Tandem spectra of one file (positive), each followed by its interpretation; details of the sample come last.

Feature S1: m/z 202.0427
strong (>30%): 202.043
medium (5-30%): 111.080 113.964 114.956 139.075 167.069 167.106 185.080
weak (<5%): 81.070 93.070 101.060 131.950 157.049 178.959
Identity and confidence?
No annotation. Elutes at 3.2 min.

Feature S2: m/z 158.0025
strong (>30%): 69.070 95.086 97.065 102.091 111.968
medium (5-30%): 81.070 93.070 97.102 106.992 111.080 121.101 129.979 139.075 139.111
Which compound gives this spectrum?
Not annotated. Elutes at 3.9 min.

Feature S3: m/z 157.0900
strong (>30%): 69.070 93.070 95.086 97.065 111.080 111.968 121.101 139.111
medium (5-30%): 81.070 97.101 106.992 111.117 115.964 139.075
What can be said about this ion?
Unassigned. Elutes at 4.0 min.

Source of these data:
The study covers: Bacteria, Fungi
Acquired on: Q Exactive Plus
This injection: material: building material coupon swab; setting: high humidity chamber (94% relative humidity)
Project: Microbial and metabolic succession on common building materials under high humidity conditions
